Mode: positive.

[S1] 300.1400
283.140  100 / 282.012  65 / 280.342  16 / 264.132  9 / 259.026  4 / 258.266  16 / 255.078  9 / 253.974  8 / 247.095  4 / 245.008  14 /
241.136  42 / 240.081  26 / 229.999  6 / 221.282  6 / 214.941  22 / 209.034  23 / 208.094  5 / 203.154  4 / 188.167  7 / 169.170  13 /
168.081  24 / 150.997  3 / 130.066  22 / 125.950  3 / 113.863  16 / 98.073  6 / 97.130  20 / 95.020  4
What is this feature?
Small ions: 130.066 C9H8N+. Retention 19.4 min.

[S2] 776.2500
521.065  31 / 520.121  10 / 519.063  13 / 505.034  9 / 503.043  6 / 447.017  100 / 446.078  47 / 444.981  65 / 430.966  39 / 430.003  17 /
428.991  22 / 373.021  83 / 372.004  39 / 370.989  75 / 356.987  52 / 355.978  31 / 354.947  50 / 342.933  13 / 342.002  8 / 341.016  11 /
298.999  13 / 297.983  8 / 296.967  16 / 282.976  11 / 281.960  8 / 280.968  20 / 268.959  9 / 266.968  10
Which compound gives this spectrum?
Likely siloxane background ion. A better scan would help confirm this. Retention 19.7 min.

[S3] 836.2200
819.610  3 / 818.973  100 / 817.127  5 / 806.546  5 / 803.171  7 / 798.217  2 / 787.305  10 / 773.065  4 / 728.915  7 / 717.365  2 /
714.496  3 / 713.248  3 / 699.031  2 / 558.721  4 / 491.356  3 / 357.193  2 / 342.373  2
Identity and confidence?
Likely siloxane background ion. A better scan would help confirm this. Retention 19.8 min.

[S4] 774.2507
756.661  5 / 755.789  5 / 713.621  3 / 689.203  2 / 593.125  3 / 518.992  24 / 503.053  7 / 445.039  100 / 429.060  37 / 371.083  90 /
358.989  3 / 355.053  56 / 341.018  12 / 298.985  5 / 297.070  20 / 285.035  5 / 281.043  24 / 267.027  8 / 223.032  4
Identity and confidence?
Likely siloxane background ion. A better scan would help confirm this. Retention 19.9 min.

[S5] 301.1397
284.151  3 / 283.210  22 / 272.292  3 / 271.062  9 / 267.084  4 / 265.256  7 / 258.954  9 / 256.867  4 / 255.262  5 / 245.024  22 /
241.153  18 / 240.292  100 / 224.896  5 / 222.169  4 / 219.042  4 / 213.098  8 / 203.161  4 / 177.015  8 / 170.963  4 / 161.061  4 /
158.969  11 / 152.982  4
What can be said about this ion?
Ion formula C16H22NaO4+; adduct and structure open. This ion alone may not settle the call. Retention 20.0 min.

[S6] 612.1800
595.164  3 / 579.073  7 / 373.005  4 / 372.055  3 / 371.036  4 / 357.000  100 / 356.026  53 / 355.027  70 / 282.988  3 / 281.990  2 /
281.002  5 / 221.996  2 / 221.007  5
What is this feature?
Likely siloxane background ion. A better scan would help confirm this. Retention 20.2 min.

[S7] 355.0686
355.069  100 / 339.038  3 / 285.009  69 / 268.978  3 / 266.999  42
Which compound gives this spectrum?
Likely siloxane background ion. Retention 20.2 min.

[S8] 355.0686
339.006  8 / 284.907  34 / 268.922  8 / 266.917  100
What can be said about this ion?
Likely inorganic or metal-containing ion. Retention 20.2 min.

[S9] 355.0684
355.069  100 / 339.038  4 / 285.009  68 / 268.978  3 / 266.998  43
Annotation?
Likely siloxane background ion. Retention 20.4 min.

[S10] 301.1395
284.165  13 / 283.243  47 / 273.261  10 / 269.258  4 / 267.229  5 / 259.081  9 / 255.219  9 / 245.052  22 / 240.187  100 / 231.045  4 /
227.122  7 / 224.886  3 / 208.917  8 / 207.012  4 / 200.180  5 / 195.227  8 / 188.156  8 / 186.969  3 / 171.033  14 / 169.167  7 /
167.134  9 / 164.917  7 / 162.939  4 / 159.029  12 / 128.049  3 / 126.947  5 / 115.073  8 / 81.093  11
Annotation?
Ion formula probably C16H22NaO4+. This ion alone may not settle the call. Retention 20.4 min.

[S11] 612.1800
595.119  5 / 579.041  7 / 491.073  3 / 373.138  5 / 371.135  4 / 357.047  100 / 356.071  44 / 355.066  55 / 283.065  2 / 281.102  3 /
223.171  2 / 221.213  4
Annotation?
Likely siloxane background ion. A better scan would help confirm this. Retention 20.5 min.

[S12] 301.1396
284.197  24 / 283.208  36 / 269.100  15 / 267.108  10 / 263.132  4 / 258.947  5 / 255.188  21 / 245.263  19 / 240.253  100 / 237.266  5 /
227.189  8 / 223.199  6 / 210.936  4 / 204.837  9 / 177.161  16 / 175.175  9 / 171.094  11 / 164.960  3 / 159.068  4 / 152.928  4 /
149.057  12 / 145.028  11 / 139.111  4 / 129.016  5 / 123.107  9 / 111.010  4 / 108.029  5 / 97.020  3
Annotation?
Ion formula probably C16H22NaO4+. This ion alone may not settle the call. Retention 20.9 min.

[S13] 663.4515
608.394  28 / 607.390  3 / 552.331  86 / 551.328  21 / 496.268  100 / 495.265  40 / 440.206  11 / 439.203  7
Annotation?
Likely Tris(2,4-di-tert-butylphenyl)phosphate, CC(C)(C)c1ccc(OP(=O)(Oc2ccc(C(C)(C)C)cc2C(C)(C)C)Oc2ccc(C(C)(C)C)cc2C(C)(C)C)c(C(C)(C)C)c1 (C42H63O4P, [M+H]+). Retention 21.0 min.

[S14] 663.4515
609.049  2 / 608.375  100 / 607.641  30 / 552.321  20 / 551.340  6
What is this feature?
Ion formula C42H64O4P+; adduct and structure open. A better scan would help confirm this. Some main peaks are unassigned, so the spectrum may be mixed. Retention 21.0 min.

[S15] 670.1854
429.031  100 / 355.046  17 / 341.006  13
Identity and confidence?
Likely siloxane background ion. A better scan would help confirm this. Retention 21.0 min.

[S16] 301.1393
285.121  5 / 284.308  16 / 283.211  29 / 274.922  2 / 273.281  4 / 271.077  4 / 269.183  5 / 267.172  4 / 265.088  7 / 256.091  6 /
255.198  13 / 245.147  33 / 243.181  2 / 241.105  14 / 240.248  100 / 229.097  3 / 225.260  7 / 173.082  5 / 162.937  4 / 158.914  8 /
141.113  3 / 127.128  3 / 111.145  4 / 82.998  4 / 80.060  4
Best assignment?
Ion formula probably C16H22NaO4+. This ion alone may not settle the call. Retention 21.1 min.

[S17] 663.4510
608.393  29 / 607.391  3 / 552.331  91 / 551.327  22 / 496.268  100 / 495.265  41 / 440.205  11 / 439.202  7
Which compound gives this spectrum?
Likely Tris(2,4-di-tert-butylphenyl)phosphate, CC(C)(C)c1ccc(OP(=O)(Oc2ccc(C(C)(C)C)cc2C(C)(C)C)Oc2ccc(C(C)(C)C)cc2C(C)(C)C)c(C(C)(C)C)c1 (C42H63O4P, [M+H]+). Retention 21.2 min.

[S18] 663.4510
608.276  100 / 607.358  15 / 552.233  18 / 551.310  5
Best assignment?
Ion formula C42H64O4P+; adduct and structure open. A better scan would help confirm this. Some main peaks are unassigned, so the spectrum may be mixed. Retention 21.2 min.

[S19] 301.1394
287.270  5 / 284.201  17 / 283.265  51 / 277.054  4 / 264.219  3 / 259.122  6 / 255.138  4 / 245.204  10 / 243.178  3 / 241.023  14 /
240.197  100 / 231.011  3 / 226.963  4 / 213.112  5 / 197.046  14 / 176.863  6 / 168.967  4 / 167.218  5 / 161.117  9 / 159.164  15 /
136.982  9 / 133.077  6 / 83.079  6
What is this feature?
Ion formula probably C16H22NaO4+. A better scan would help confirm this. Retention 21.3 min.

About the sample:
Acquired on: LTQ Velos ETD
Sample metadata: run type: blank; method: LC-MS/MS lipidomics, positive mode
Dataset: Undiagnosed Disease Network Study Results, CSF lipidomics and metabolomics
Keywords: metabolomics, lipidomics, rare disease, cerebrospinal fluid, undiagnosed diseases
